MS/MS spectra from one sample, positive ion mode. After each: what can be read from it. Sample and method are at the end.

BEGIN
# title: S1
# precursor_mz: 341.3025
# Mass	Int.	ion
331.2130	52
281.2888	93
172.9885	42
123.1149	116
111.1149	66
109.1004	518	C8H13+
97.1013	78	C7H13+
95.0858	999	C7H11+
94.0739	68
93.0696	162	C7H9+
83.0854	42	C6H11+
81.0683	263
79.0532	55	C6H7+
END
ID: The ion is C21H41O3+. This scan alone may not settle the call. Confidence 0.96. It comes off at 11.5 min.

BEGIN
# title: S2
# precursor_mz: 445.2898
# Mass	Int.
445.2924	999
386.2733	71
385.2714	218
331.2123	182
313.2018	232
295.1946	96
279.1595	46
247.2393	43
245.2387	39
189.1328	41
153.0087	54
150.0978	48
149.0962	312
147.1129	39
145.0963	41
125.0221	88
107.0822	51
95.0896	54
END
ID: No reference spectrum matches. Formula: undetermined. Mass differences fit C2H4O2 to 385.2714. Low-mass fragments fit 149.0962 C10H13O+, 147.1129 C6H15N2O2+, 145.0963 C6H13N2O2+. It comes off at 11.5 min.

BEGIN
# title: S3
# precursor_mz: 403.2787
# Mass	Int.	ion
403.2803	999	precursor
343.2602	21	C21H36NaO2+
333.2483	18
322.2741	13
321.2773	32	C21H37O2+
313.2112	24
311.9463	12
301.2430	10
165.0915	19	C10H13O2+
159.1198	12
149.1324	10	C11H17+
147.1167	10	C11H15+
125.0206	88	C4H6NaO3+
121.1033	18
115.9670	10
113.0593	184	C6H9O2+
95.0855	24	C7H11+
95.0470	17	C4H8NaO+
END
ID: Ion formula probably C23H40NaO4+. Confidence 0.55. It comes off at 11.6 min.

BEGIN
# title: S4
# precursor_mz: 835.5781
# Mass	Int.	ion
419.2981	243
418.2964	999	C28H38N2O+•
400.2876	55
334.2028	45
292.1530	40	C16H22NO4+
154.0490	136	C7H8NO3+
136.0403	117
END
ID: Ion formula probably C50H79N2O8+. Another ion of the same compound would help confirm this. Confidence 0.71. It comes off at 11.7 min.

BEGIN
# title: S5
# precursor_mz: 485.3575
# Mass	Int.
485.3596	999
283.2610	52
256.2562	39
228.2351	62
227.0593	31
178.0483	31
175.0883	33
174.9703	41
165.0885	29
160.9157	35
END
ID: The ion is C29H50NaO4+. Another ion of the same compound would help confirm this. It comes off at 11.7 min.

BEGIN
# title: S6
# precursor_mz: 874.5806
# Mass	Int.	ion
487.3610	50
487.3307	45
486.3622	71
485.3557	231
466.2847	73
465.2879	410
464.2816	999	C26H42NO4S+
413.1789	71	C20H29O9+
411.1951	48	C28H27O3+
357.2808	122	C21H41O2S+
340.2660	75	C20H38NOS+
339.2677	118	C24H35O+
321.2586	44
311.2729	51	C23H35+
201.1636	48	C15H21+
177.1635	54	C13H21+
133.0989	44
126.0212	45	C2H8NO3S+
END
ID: Tentatively CC(CCC(=O)OC1CC2CC(O)CCC2(C)C2CCC3(C)C(C(C)CCC(=O)NCCS(=O)(=O)O)CCC3C12)C1CCC2C3C(O)CC4CC(O)CCC4(C)C3CCC12C or a related isomer (C50H83NO9S, [M+H]+). Class: Steroids and steroid derivatives. Confidence 0.52. It comes off at 11.7 min.
Structure candidates for C50H83NO9S [M+H]+, most likely first: CC(CCC(=O)OC1CCC2(C)C(CCC3C2CC(O)C2(C)C(C(C)CCC(=O)NCCS(=O)(=O)O)CCC32)C1)C1CCC2C3C(O)CC4CC(O)CCC4(C)C3CCC12C: 0.18; CC(CCC(=O)OC1CCC2(C)C(C1)CC(O)C1C2CCC2(C)C(C(C)CCC(=O)NCCS(=O)(=O)O)CCC12)C1CCC2C3C(O)CC4CC(O)CCC4(C)C3CCC12C: 0.10; CC(CCC(=O)OC1CC2CC(O)CCC2(C)C2CCC3(C)C(C(C)CCC(=O)NCCS(=O)(=O)O)CCC3C12)C1CCC2C3C(O)CC4CC(O)CCC4(C)C3CCC12C: 0.04; none of these: 0.68

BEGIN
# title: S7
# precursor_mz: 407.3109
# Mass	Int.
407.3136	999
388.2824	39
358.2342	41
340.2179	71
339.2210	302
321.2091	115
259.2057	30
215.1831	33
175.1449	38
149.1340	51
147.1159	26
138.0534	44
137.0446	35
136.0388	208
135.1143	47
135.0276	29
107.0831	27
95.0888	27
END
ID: The ion is C23H44NaO4+. Another ion of the same compound would help confirm this. It comes off at 11.8 min.

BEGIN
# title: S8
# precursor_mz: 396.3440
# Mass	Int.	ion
273.0418	71
255.2101	70
191.1773	69
191.1064	79	C12H15O2+
177.0896	118	C11H13O2+
137.0622	173
135.1170	240	C10H15+
134.1031	73
133.0992	97
132.1008	999	C6H14NO2+
121.1007	104	C9H13+
119.0875	95
111.1174	81	C8H15+
109.0995	191
107.0840	104
105.0710	87
95.0843	111	C7H11+
86.0970	739	C5H12N+
END
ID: A weak lead: FA 18:1 amide of leucine, C24H45NO3, [M+H]+. This scan alone may not settle the call. Confidence 0.61. It comes off at 11.9 min.

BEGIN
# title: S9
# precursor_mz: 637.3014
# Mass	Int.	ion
637.3045	247	precursor
583.2502	61
582.2449	342
581.2429	999	C29H43O8P2+
526.1835	126
525.1808	478
469.1172	103	C21H27O8P2+
394.0872	78
393.0857	497	C15H23O8P2+
338.0288	44
337.0237	472	C11H15O8P2+
239.0477	77
147.1161	116	C11H15+
END
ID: Ion formula probably C33H51O8P2+. Confidence 0.58. It comes off at 11.9 min.
Structure candidates for C33H50O8P2 [M+H]+, most likely first: CC(C)(C)c1ccc(OP2(=O)OCC3(CO2)COP(=O)(Oc2ccc(C(C)(C)C)cc2C(C)(C)C)OC3)c(C(C)(C)C)c1: 0.47; none of these: 0.53

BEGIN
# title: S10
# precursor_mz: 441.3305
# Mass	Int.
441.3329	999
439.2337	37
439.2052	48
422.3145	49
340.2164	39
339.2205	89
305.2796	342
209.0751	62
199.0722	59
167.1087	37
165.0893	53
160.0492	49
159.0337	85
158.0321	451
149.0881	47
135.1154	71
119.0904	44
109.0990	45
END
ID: Ion formula probably C27H46NaO3+. It comes off at 11.9 min.

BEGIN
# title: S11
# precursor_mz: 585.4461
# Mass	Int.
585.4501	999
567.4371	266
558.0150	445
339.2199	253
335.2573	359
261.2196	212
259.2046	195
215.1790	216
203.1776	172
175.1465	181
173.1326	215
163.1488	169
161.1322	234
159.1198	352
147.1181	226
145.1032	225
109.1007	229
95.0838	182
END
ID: The ion is C37H61O5+. This scan alone may not settle the call. It comes off at 11.9 min.

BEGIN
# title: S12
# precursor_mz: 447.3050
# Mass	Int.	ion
447.3069	999	precursor
428.3294	57
401.3428	39
400.3234	39
387.2902	75
237.1132	56
205.1246	71
203.1042	37	C11H16NaO2+
195.0633	44
191.1073	275
177.0867	91
173.0910	68
165.0900	113	C10H13O2+
152.0818	161	C9H12O2+•
151.0749	779	C9H11O2+
150.0684	103
149.0913	55
123.0784	42	C6H12NaO+
END
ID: Ion formula probably C25H44NaO5+. Another ion of the same compound would help confirm this. Confidence 0.68. It comes off at 11.9 min.

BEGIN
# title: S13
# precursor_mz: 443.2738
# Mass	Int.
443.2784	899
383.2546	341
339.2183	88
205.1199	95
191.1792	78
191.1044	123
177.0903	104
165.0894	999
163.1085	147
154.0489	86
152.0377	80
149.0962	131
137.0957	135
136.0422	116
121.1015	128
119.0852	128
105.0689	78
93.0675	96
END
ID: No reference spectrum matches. Formula: undetermined. Mass differences fit C2H4O2 to 383.2546. Low-mass fragments fit 149.0962 C10H13O+, 137.0957 C9H13O+, 119.0852 C9H11+. It comes off at 12.0 min.

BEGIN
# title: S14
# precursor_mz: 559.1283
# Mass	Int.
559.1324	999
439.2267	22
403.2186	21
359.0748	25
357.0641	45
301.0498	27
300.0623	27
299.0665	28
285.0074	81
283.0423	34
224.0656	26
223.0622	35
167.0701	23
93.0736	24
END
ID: Likely siloxane background ion. This scan alone may not settle the call. Confidence 0.93. It comes off at 12.2 min.

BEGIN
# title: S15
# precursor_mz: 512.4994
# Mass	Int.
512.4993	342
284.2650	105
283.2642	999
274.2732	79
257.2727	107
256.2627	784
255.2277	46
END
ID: The ion is C32H66NO3+. This scan alone may not settle the call. It comes off at 12.4 min.

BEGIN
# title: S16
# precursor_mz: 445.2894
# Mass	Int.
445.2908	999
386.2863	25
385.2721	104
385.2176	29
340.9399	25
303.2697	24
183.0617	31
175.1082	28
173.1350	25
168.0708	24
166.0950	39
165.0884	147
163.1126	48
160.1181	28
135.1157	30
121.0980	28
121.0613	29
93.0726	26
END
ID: Ion formula probably C25H42NaO5+. It comes off at 12.5 min.

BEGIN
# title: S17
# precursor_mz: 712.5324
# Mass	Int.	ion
695.5261	47
649.2615	82
533.4585	52
532.4672	101
514.4597	70	C34H60NO2+
311.0967	51
280.2429	49
278.2495	202
262.2495	47
261.2393	267
260.2374	999	C18H30N+
249.2444	90
248.2372	159	C17H30N+
231.2112	120
135.1145	47
133.0993	58
121.1033	98
119.0876	53
END
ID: A weak lead: HexCer 34:3;O3, C40H73NO9, [M+H]+. This scan alone may not settle the call. Confidence 0.89. It comes off at 12.6 min.

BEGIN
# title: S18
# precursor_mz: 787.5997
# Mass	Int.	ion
423.3037	43	C32H39+
406.3001	230
405.2970	999	C23H42NaO4+
184.0723	136	C9H12O4+•
125.0215	43	C4H6NaO3+
END
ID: Ion formula probably C46H84NaO8+. Another ion of the same compound would help confirm this. Confidence 0.81. It comes off at 12.7 min.

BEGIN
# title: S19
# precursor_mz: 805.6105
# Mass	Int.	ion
424.3086	227
423.3081	945
406.2977	273
405.2974	999
184.0730	151	C9H12O4+•
END
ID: Ion formula probably C46H86NaO9+. Another ion of the same compound would help confirm this. Confidence 0.73. It comes off at 12.7 min.

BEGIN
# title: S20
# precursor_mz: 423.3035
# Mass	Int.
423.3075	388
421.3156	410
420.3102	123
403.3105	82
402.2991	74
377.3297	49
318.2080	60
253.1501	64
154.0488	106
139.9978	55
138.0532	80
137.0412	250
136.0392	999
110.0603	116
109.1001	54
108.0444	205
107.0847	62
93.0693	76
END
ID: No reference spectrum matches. Formula: undetermined. Low-mass fragments fit 110.0603 C6H8NO+, 108.0444 C6H6NO+, 107.0847 C8H11+, 93.0693 C7H9+. It comes off at 12.7 min.

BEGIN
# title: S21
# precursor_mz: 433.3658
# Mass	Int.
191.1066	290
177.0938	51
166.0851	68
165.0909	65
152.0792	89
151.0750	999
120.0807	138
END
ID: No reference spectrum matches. Ranked ion formulas (unconfirmed): C28H49O3+ (42% of fragment height). Low-mass fragments fit 165.0909 C10H13O2+, 151.0750 C9H11O2+, 120.0807 C8H10N+. It comes off at 12.8 min.

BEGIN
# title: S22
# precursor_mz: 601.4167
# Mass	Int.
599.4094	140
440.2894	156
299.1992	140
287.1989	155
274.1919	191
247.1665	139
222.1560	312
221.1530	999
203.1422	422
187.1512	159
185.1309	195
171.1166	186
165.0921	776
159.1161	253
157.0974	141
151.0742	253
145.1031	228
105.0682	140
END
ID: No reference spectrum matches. Formula: undetermined. Low-mass fragments fit 171.1166 C13H15+, 159.1161 C12H15+. It comes off at 12.8 min.

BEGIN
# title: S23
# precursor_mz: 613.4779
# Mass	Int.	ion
613.4817	999	precursor
595.4709	205	C39H63O4+
337.2740	189	C21H37O3+
335.2585	489
333.2397	121
261.2213	373	C18H29O+
259.2057	230	C18H27O+
175.1474	127	C13H19+
173.1317	198	C13H17+
161.1323	118	C12H17+
159.1168	231	C12H15+
149.1320	180	C11H17+
147.1157	197	C11H15+
145.1019	166
135.1166	191	C10H15+
121.1016	187	C9H13+
109.1007	177	C8H13+
95.0844	113	C7H11+
END
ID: The ion is C39H65O5+. Class: Glycerolipids. Confidence 1.00. It comes off at 12.9 min.

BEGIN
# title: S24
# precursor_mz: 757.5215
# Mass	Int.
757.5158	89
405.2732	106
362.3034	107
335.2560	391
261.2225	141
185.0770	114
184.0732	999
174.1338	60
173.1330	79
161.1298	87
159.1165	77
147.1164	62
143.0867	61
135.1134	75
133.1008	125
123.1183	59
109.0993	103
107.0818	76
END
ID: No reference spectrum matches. Formula: undetermined. Low-mass fragments fit 159.1165 C12H15+, 147.1164 C11H15+, 133.1008 C10H13+, 107.0818 C3H11N2O2+. It comes off at 12.9 min.

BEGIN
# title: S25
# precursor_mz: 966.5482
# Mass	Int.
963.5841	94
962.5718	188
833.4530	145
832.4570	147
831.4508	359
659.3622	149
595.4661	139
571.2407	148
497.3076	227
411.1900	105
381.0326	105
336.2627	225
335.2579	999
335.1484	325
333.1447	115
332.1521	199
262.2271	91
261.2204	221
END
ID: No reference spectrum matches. Formula: undetermined. It comes off at 12.9 min.

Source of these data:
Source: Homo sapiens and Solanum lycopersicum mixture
Acquired on: maXis
Sample: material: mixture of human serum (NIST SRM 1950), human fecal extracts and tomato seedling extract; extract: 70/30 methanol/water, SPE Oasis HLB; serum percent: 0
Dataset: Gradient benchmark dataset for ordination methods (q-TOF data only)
